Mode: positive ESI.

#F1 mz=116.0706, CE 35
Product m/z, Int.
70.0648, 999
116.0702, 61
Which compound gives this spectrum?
Mass differences fit CH2O2 to 70.0648. The ion is C5H10NO2+. Another ion of the same compound would help confirm this. Retention time: 9.3 min.

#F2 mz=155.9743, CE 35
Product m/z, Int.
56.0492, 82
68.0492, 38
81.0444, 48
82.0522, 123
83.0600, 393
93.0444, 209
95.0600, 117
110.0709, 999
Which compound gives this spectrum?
No formula scored well. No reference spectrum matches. The spectrum may be mixed. Retention time: 9.7 min.

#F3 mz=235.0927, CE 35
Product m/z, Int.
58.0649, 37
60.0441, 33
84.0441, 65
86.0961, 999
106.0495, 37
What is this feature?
Fragment formulas: 86.0961 C5H12N+, 84.0441 C4H6NO+. Tentative composition C8H15N2O6+. Likely class: Carboxylic acids and derivatives. The spectrum may be mixed. Retention time: 9.2 min.
Ranked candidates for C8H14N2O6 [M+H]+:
H-glu-ser-oh, NC(CCC(=O)O)C(=O)NC(CO)C(=O)O: 6%
NC(CCC(=O)NC(CO)C(=O)O)C(=O)O: 5%
other: 89%

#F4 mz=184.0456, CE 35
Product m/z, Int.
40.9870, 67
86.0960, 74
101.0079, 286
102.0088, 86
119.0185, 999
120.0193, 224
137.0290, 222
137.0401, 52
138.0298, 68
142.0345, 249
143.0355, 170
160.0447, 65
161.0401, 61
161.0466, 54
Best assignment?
Mass differences fit C2H2O to 142.0345. No formula scored well. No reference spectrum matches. Retention time: 9.8 min.

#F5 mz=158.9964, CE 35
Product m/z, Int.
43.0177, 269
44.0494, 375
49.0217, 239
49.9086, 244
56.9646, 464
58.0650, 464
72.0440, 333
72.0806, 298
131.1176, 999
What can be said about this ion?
Fragments with one fitting formula: 43.0177 C2H3O+. No formula scored well. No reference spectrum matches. The spectrum may be mixed. Retention time: 11.2 min.

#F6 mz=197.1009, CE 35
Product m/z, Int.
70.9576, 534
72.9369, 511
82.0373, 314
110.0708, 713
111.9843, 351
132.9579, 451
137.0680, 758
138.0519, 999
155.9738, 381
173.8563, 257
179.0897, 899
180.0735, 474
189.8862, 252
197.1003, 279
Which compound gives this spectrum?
Mass differences fit NH3 to 180.0735, H2O to 179.0897. Fragments: 179.0897 C6H12N4NaO+, 138.0519 C5H9NNaO2+, 137.0680 C5H10N2NaO+, 110.0708 C5H8N3+. Tentatively Arginine, NC(N)=NCCCC(N)C(=O)O or a related isomer (C6H14N4O2, [M+Na]+). Likely class: Carboxylic acids and derivatives. Retention time: 9.2 min.
Ranked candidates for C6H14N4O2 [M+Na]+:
Arginine, NC(N)=NCCCC(N)C(=O)O: 44%
other: 56%

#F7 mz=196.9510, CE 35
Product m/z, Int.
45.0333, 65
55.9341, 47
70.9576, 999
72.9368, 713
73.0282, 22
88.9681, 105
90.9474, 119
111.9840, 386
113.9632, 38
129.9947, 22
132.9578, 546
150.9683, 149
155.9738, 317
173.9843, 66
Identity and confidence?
Likely inorganic or metal-containing ion. The spectrum may be mixed. Retention time: 11.4 min.

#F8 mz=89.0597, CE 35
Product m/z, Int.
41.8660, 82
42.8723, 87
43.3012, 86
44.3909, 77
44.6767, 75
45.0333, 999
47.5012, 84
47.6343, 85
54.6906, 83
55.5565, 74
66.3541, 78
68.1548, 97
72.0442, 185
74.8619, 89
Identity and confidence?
The ion is C4H9O2+. May be an in-source fragment. Retention time: 11.4 min.

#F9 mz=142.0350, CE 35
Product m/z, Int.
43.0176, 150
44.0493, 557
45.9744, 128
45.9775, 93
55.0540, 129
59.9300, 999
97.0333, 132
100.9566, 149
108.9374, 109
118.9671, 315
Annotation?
No formula scored well. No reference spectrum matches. The spectrum may be mixed. Retention time: 10.6 min.

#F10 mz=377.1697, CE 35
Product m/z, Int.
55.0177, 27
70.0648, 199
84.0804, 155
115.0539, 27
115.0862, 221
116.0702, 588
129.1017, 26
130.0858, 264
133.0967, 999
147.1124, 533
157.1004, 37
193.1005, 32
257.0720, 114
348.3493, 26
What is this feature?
Formula candidates: C13H26N6O5P+, score 0.69; C19H25N2O6+, score 0.10. The first would be C13H25N6O5P as [M+H]+. Assuming C13H26N6O5P+: fragments: 147.1124 C6H15N2O2+, 133.0967 C5H13N2O2+, 116.0702 C5H10NO2+. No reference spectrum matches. Retention time: 9.3 min.

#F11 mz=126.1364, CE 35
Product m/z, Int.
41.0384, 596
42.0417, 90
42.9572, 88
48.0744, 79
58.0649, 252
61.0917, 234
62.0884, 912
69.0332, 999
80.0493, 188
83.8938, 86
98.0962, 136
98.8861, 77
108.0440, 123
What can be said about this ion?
No formula scored well. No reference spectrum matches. Retention time: 10.0 min.

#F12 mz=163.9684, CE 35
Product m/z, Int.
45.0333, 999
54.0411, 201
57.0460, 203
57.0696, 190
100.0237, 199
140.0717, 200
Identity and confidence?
No formula scored well. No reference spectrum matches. Retention time: 10.8 min.

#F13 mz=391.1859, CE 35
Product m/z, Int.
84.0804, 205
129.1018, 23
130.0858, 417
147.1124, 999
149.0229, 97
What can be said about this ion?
Formula candidates: C20H27N2O6+, score 0.52. The first would be C20H26N2O6 as [M+H]+. Assuming C20H27N2O6+: fragment formulas: 147.1124 C6H15N2O2+, 130.0858 C6H12NO2+. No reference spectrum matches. Retention time: 9.3 min.

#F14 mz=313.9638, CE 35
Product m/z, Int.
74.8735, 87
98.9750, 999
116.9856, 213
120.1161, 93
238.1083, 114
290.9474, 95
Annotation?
Likely inorganic or metal-containing ion. The spectrum may be mixed. Retention time: 10.3 min.

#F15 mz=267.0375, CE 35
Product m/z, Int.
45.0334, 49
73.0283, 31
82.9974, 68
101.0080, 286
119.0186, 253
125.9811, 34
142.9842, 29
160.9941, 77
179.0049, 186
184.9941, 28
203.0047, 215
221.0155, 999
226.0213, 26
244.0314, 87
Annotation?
Formula candidates: C14H10ClF2O+, score 0.08. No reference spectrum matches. The spectrum may be mixed. Retention time: 10.0 min.

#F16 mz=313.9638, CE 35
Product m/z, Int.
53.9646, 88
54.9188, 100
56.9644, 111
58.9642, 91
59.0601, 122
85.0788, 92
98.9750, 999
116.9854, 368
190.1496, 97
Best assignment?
Likely inorganic or metal-containing ion. A better scan would help confirm this. The spectrum may be mixed. Retention time: 11.3 min.

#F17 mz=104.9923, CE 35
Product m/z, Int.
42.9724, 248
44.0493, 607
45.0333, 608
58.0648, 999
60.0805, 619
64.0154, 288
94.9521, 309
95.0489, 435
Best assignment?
No formula scored well. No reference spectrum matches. Retention time: 9.5 min.

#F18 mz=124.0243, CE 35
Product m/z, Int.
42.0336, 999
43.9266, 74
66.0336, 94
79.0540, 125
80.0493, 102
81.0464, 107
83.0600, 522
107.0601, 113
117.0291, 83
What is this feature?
No formula scored well. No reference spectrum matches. Retention time: 10.5 min.

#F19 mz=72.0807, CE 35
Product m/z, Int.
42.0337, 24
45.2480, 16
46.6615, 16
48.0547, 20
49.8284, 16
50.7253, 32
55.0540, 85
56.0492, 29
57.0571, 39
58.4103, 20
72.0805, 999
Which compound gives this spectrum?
Mass differences fit NH3 to 55.0540. Peaks explained: 56.0492 C3H6N+, 55.0540 C4H7+, 42.0337 C2H4N+. Likely formula C4H9N ([M+H]+, ion C4H10N+). Retention time: 9.3 min.
Ranked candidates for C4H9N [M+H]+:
Pyrrolidine, C1CCNC1: 14%
other: 86%

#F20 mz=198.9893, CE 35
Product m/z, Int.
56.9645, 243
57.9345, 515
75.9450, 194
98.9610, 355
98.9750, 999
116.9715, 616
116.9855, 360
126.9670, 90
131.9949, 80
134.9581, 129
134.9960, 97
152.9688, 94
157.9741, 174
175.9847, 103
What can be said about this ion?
Likely inorganic or metal-containing ion. The spectrum may be mixed. Retention time: 11.0 min.

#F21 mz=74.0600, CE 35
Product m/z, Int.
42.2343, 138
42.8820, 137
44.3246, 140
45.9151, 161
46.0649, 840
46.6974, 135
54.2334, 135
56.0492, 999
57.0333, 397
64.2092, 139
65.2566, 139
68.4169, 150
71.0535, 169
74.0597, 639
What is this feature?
Mass differences fit NH3 to 57.0333, H2O to 56.0492, CO to 46.0649. Fragment formulas: 57.0333 C3H5O+, 56.0492 C3H6N+, 46.0649 C2H8N+. Likely formula C3H7NO ([M+H]+, ion C3H8NO+). The spectrum may be mixed. Retention time: 10.6 min.
Ranked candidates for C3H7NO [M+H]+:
Aminoacetone, CC(=O)CN: 21%
Propanamide, CCC(N)=O: 9%
2-aminoprop-2-en-1-ol, C=C(N)CO: 3%
other: 67%

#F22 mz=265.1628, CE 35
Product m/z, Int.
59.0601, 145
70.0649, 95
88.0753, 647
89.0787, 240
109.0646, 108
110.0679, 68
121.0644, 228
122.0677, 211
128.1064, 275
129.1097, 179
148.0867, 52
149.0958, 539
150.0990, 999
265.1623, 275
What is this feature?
Likely formula C15H21NO3 ([M+H]+, ion C15H22NO3+). Likely class: Organooxygen compounds. The selected precursor is its M+1 isotope peak. Retention time: 9.4 min.

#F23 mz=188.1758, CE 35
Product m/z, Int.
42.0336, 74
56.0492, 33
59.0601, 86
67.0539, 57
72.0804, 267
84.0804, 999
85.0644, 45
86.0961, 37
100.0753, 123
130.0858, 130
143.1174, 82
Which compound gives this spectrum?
Peaks explained: 100.0753 C5H10NO+, 84.0804 C5H10N+, 72.0804 C4H10N+, 59.0601 C2H7N2+. [M+H]+ of C9H21N3O; best candidate, uncertain: N1-Acetylspermidine, CC(=O)NCCCNCCCCN. Likely class: Carboximidic acids and derivatives. The spectrum may be mixed. Retention time: 9.1 min.
Ranked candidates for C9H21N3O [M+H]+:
N1-Acetylspermidine, CC(=O)NCCCNCCCCN: 51%
5-amino-N-(4-aminobutyl)pentanamide, NCCCCNC(=O)CCCCN: 4%
other: 45%

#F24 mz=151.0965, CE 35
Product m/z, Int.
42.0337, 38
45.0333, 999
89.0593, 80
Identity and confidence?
[M+H]+ of C6H14O4, probably Triethylene glycol, OCCOCCOCCO. Likely class: Organooxygen compounds. Retention time: 9.4 min.
Ranked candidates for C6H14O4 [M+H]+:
Triethylene glycol, OCCOCCOCCO: 77%
other: 23%

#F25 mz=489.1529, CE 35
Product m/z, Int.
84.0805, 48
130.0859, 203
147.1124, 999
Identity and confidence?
Fragments with one fitting formula: 147.1124 C6H15N2O2+, 130.0859 C6H12NO2+. No formula scored well. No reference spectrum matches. Retention time: 9.3 min.

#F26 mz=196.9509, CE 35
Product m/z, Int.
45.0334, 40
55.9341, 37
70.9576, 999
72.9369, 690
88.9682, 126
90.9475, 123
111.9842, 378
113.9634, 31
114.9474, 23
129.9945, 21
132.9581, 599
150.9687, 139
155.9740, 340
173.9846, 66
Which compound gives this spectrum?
Likely inorganic or metal-containing ion. The spectrum may be mixed. Retention time: 10.2 min.

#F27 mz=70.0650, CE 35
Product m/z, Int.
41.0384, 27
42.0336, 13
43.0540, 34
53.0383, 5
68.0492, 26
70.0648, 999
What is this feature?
Mass differences fit NH3 to 53.0383, HCN to 43.0540, C2H4 to 42.0336. Assigned ions: 53.0383 C4H5+, 43.0540 C3H7+, 42.0336 C2H4N+, 41.0384 C3H5+. The ion is C4H8N+. May be an in-source fragment. Retention time: 9.3 min.

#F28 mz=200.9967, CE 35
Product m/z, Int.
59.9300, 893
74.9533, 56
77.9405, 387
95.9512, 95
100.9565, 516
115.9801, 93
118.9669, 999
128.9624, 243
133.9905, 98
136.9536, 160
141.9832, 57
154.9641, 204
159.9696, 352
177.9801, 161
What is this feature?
Likely inorganic or metal-containing ion. Retention time: 11.5 min.

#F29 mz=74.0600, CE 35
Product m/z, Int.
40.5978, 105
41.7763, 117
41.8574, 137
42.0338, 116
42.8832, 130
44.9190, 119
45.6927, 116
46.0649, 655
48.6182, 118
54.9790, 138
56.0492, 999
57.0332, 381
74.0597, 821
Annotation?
Mass differences fit NH3 to 57.0332, H2O to 56.0492, CO to 46.0649. Assigned ions: 57.0332 C3H5O+, 56.0492 C3H6N+, 46.0649 C2H8N+. Likely formula C3H7NO ([M+H]+, ion C3H8NO+). The spectrum may be mixed. Retention time: 11.5 min.
Ranked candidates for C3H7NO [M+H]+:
Aminoacetone, CC(=O)CN: 21%
Propanamide, CCC(N)=O: 9%
2-aminoprop-2-en-1-ol, C=C(N)CO: 3%
other: 67%

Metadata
Source: Homo sapiens
Acquired on: Thermo Orbitrap Fusion Lumos Tribrid
Method: HILIC positive
Material: bone marrow serum
Time: day 28 after CAR T infusion
Treatment: CD19 CAR T cell therapy
Clinical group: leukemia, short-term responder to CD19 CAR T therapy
Sample metadata: sample source: Bone marrow serum
Dataset: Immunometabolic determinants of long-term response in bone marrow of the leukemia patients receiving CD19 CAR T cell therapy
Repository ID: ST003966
